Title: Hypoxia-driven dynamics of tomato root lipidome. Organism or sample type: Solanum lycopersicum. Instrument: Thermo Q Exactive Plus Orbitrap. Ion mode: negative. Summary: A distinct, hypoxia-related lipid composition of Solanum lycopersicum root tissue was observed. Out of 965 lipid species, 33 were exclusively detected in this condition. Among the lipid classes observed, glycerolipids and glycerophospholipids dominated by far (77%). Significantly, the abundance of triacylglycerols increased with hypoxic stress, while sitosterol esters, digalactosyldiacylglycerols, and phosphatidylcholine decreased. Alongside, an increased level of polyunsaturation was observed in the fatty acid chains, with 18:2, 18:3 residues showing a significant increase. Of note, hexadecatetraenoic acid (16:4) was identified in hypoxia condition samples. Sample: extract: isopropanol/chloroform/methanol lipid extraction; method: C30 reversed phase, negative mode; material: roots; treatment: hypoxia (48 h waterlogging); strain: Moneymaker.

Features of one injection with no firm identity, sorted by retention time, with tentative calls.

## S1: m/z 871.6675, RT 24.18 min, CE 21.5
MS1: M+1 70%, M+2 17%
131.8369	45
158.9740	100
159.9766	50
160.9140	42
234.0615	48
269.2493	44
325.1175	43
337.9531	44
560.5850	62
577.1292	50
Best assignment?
Ion formula probably C53H91O9-. Some main peaks are unassigned, so the spectrum may be mixed.

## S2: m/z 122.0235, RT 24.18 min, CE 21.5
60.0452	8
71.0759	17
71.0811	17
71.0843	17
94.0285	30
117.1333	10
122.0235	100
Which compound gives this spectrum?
Likely inorganic or metal-containing ion. This scan alone may not settle the call.

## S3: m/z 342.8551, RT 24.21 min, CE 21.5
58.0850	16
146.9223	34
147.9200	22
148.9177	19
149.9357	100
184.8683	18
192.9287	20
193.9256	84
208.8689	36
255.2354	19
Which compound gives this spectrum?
Likely inorganic or metal-containing ion.

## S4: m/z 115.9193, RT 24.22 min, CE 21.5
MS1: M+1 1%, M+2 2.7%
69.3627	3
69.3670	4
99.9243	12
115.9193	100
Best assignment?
Likely inorganic or metal-containing ion. This scan alone may not settle the call.

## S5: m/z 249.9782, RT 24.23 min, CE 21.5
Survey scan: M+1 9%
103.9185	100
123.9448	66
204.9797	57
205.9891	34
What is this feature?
Likely inorganic or metal-containing ion. This scan alone may not settle the call.

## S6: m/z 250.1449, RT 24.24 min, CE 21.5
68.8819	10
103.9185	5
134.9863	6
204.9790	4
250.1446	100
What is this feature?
Likely inorganic or metal-containing ion. This scan alone may not settle the call. The spectrum may be mixed.

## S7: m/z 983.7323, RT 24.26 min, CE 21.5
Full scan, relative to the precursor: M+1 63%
219.0812	3	C16H11O-
255.2059	2
255.2330	48	C16H31O2-
279.2328	38	C18H31O2-
279.2611	2
391.2272	6	C26H31O3-
676.3975	2
725.0780	2
727.4874	2
983.7334	100	precursor
What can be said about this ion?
Likely formula C56H105O11P ([M-H]-, ion C56H104O11P-). Likely class: Glycerophospholipids.
Candidates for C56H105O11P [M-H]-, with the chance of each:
  CCCCCC=CCC=CCCCCCCCC(=O)OC(COC(=O)CCCCCCCCCCCCCCC)COP(=O)(O)OCC(CO)OC(=O)CCCCCCCCCCCCCCC: 0.11
  CCCCCC=CCC=CCCCCCCCC(=O)OCC(COP(=O)(O)OCC(CO)OC(=O)CCCCCCCCCCCCCCC)OC(=O)CCCCCCCCCCCCCCC: 0.09
  CCCCCC=CCC=CCCCCCCCC(=O)OC(COC(=O)CCCCCCCCCCCCCCC)COP(=O)(O)OCC(O)COC(=O)CCCCCCCCCCCCCCC (in silico): 0.07
  CCCCCC=CCC=CCCCCCCCC(=O)OC(COC(=O)CCCCCCCCCCCCC)COP(=O)(O)OCC(CO)OC(=O)CCCCCCCCCCCCCCCCC: 0.03
  something else: 0.70

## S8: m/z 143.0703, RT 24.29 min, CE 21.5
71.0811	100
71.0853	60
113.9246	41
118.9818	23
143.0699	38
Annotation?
Likely inorganic or metal-containing ion. This scan alone may not settle the call. The spectrum may be mixed.

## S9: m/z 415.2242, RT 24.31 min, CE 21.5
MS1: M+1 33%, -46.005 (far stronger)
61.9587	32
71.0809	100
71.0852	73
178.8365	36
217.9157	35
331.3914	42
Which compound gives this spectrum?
Ion formula probably C21H36O6P-. Possibly formed in the source. Some main peaks are unassigned, so the spectrum may be mixed.

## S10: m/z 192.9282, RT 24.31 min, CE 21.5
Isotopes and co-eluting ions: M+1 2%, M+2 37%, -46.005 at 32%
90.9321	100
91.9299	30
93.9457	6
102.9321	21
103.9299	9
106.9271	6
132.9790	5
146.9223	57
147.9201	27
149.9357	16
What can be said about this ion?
Likely inorganic or metal-containing ion.

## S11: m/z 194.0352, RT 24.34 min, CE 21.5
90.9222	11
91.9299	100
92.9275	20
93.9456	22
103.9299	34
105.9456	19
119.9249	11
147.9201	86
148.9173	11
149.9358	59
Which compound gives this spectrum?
Likely inorganic or metal-containing ion. The spectrum may be mixed.

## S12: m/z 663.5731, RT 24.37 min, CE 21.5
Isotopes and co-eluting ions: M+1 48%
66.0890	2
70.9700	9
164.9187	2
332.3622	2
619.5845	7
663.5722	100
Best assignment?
Likely inorganic or metal-containing ion.

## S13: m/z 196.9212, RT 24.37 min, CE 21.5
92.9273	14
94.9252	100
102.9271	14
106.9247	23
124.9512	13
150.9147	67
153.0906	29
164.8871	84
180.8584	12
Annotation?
Likely inorganic or metal-containing ion. The spectrum may be mixed.

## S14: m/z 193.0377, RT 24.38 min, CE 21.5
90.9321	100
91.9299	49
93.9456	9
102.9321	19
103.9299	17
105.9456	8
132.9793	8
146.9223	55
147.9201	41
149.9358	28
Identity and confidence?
Likely inorganic or metal-containing ion. The spectrum may be mixed.

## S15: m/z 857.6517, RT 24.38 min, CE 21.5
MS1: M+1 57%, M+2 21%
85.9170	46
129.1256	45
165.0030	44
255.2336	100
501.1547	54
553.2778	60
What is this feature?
Ion formula probably C52H89O9-. Some main peaks are unassigned, so the spectrum may be mixed.

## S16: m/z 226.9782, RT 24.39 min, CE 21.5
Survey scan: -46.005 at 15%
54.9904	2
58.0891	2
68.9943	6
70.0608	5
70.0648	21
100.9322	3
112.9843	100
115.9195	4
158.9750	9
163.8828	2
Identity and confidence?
Likely inorganic or metal-containing ion.

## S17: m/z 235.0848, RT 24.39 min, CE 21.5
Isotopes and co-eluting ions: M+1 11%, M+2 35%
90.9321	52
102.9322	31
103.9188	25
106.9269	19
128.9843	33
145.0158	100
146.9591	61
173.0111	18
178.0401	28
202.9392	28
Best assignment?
Likely inorganic or metal-containing ion. This scan alone may not settle the call.

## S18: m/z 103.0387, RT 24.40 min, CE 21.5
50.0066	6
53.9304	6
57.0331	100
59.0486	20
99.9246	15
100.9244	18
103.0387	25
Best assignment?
Neutral losses: CO2 to 59.0486, CH2O2 to 57.0331.

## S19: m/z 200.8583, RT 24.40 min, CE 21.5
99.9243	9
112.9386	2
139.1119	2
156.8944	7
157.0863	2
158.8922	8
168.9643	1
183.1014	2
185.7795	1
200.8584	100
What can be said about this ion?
Likely inorganic or metal-containing ion. The spectrum may be mixed.

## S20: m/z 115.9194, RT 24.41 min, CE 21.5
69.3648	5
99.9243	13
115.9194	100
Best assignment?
Likely inorganic or metal-containing ion. This scan alone may not settle the call.

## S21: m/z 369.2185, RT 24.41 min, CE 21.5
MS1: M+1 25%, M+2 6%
81.9582	5
108.1119	6
233.1653	55	C14H21N2O-
295.1814	100	C19H23N2O-
Identity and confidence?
Ion formula probably C22H29N2O3-.

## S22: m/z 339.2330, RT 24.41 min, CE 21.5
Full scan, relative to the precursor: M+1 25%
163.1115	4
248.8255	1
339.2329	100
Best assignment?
Likely 2,2`-Methylenebis(6-tert-butyl-p-cresol), Cc1cc(Cc2cc(C)cc(C(C)(C)C)c2O)c(O)c(C(C)(C)C)c1 (C23H32O2, [M-H]-).

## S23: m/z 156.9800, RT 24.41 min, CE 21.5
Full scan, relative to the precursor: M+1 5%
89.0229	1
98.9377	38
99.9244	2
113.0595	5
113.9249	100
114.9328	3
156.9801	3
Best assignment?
Likely inorganic or metal-containing ion.

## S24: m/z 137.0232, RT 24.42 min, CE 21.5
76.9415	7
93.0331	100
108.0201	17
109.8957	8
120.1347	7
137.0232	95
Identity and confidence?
Likely inorganic or metal-containing ion. This scan alone may not settle the call.

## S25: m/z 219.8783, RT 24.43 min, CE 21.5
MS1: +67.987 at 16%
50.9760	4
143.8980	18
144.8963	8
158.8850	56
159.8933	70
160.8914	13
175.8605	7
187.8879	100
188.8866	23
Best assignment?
Likely inorganic or metal-containing ion.

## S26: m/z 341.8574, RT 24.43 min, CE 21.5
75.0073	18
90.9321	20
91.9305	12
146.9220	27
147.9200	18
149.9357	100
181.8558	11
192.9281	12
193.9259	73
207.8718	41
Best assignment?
Likely inorganic or metal-containing ion.

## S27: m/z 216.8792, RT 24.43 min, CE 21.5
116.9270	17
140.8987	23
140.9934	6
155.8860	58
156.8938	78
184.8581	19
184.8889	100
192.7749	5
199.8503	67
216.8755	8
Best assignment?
Likely inorganic or metal-containing ion. The spectrum may be mixed.

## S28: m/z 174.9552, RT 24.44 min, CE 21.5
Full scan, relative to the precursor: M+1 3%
70.0790	14
99.9243	5
116.9270	2
118.9647	3
131.8750	4
146.9601	100	C3ClN2O3-
158.8894	5
174.9550	26	precursor
Annotation?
Ion formula probably C4ClN2O4-.
Candidates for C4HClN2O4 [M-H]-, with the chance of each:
  1-chloro-1,3-diazinane-2,4,5,6-tetrone, O=C1NC(=O)N(Cl)C(=O)C1=O: 0.14
  O=C1NC(=O)C(=O)N(Cl)C1=O (in silico): 0.09
  something else: 0.77

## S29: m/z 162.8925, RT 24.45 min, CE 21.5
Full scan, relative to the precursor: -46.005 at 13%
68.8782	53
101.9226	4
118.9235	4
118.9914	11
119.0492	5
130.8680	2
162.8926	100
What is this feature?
Likely inorganic or metal-containing ion. This scan alone may not settle the call.

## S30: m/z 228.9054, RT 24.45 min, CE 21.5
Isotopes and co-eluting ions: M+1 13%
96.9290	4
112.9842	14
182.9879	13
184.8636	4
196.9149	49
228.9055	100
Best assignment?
Likely inorganic or metal-containing ion.

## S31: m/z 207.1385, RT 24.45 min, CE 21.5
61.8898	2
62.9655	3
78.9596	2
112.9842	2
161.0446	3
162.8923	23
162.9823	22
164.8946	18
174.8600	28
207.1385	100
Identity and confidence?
Likely inorganic or metal-containing ion. The spectrum may be mixed.

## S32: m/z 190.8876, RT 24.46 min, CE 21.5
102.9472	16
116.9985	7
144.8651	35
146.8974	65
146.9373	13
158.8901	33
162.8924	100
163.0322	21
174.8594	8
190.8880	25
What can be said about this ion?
Likely inorganic or metal-containing ion. The spectrum may be mixed.

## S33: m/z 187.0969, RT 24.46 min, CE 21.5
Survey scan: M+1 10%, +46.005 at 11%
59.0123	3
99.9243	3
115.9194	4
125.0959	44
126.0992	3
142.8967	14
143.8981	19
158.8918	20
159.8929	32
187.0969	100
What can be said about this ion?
Likely inorganic or metal-containing ion. This scan alone may not settle the call.

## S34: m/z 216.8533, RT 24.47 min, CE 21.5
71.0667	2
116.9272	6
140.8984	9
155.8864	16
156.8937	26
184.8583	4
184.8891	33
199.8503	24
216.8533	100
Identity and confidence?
Likely inorganic or metal-containing ion. The spectrum may be mixed.
